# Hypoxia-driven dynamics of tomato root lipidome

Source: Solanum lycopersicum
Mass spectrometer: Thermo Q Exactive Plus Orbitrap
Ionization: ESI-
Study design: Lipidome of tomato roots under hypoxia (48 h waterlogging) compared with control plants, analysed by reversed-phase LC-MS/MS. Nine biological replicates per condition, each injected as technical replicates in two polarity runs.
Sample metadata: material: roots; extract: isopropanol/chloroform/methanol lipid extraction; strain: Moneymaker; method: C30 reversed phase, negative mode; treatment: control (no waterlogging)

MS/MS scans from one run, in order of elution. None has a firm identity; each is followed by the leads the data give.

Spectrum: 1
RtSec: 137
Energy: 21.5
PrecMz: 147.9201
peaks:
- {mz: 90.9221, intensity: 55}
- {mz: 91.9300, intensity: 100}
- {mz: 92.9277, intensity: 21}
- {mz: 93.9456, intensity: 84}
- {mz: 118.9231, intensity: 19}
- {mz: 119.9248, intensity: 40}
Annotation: Likely inorganic or metal-containing ion.

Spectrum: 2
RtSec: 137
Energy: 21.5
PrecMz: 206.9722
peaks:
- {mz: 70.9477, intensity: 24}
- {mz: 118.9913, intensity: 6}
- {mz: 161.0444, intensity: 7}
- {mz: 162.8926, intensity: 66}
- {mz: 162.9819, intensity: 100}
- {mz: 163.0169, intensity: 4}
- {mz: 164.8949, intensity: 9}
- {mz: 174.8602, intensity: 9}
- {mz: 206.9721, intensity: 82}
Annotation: Likely inorganic or metal-containing ion.

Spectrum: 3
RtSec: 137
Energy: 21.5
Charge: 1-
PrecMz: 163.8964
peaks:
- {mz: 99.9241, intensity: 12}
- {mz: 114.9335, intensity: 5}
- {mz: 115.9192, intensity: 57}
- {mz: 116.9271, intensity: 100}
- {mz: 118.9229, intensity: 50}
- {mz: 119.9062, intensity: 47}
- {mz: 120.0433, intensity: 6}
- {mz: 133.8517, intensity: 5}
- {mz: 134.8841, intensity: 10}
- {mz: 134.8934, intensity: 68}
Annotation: Likely inorganic or metal-containing ion.

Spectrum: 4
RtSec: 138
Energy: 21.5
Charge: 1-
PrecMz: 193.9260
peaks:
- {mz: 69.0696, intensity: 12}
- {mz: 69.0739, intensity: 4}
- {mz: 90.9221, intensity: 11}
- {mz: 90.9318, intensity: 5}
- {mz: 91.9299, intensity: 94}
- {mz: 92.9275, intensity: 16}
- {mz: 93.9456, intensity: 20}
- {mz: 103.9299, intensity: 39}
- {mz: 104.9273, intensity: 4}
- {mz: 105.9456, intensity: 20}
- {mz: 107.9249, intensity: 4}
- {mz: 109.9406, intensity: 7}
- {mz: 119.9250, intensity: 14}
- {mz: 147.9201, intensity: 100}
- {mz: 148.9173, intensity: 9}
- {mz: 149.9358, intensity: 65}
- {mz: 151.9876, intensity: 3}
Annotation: Likely inorganic or metal-containing ion.

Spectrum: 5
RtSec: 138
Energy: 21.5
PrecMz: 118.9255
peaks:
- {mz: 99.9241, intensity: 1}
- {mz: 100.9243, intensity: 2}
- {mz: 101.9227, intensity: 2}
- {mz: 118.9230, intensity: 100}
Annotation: Likely inorganic or metal-containing ion.

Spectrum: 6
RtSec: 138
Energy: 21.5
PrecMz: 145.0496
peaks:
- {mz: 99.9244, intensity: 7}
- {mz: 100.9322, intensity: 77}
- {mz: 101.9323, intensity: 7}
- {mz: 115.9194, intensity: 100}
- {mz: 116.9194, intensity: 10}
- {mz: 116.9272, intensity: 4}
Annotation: Likely inorganic or metal-containing ion. The spectrum may be mixed.

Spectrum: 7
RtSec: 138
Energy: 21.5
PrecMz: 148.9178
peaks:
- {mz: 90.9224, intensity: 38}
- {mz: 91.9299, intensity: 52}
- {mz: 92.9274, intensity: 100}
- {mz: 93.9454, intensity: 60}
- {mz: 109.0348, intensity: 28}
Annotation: Likely inorganic or metal-containing ion.

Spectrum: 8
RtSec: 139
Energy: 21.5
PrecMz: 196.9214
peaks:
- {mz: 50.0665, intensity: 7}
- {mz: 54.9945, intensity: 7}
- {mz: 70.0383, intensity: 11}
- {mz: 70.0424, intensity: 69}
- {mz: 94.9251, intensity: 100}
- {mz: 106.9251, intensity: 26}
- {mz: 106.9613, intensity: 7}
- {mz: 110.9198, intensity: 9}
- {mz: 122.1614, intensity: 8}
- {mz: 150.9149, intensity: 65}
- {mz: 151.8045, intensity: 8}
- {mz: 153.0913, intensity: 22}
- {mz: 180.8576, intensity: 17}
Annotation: Likely inorganic or metal-containing ion.

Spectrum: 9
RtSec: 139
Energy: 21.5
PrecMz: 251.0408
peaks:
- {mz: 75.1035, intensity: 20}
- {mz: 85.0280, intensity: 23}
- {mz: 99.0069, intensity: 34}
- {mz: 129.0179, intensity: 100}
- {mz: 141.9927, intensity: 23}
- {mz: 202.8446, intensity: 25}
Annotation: Ion formula probably C8H11O9-. This scan alone may not settle the call.

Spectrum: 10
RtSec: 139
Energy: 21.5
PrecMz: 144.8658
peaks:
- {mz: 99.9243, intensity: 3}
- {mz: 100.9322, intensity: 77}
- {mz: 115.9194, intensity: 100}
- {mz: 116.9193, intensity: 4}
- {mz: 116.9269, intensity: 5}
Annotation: Likely inorganic or metal-containing ion. The spectrum may be mixed.

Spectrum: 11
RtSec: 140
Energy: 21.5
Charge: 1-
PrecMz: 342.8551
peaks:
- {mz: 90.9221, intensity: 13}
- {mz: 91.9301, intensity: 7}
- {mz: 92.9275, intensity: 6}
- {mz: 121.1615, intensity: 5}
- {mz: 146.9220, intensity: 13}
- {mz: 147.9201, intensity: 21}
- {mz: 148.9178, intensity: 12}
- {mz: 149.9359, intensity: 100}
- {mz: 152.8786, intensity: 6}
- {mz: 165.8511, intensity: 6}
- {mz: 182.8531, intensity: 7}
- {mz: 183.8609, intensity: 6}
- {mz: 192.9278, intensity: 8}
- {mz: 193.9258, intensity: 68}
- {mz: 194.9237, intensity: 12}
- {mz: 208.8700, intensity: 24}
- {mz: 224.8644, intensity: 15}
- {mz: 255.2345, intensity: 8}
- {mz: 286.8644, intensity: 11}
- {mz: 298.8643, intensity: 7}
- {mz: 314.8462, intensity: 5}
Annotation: Likely inorganic or metal-containing ion.

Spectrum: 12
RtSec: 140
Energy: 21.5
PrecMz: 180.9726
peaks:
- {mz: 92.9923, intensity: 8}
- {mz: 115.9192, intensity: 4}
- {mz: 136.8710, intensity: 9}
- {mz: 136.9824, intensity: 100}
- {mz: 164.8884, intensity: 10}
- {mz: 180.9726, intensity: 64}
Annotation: Likely inorganic or metal-containing ion.

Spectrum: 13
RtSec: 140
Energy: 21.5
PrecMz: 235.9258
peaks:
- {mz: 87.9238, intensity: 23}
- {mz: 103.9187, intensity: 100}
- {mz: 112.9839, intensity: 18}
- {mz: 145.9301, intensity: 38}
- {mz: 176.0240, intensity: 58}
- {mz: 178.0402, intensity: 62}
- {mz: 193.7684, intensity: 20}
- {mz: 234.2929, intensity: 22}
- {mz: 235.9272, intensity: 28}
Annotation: Likely inorganic or metal-containing ion. This scan alone may not settle the call.

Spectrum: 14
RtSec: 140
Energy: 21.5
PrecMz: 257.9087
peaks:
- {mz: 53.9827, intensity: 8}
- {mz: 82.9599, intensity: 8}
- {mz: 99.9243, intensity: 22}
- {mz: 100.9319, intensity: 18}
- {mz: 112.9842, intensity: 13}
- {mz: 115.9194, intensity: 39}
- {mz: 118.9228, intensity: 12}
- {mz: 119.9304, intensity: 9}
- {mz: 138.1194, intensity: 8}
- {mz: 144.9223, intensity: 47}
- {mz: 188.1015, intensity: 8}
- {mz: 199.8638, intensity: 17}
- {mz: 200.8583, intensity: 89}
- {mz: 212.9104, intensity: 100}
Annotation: Likely inorganic or metal-containing ion.

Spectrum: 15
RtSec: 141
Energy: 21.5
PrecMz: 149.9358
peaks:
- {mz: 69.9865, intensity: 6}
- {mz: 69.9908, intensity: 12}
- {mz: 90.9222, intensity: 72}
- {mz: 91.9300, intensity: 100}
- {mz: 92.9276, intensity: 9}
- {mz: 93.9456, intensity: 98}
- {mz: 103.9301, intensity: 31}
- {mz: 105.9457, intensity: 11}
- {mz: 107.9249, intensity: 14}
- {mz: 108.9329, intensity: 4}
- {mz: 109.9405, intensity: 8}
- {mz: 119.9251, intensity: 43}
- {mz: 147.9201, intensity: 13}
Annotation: Likely inorganic or metal-containing ion.
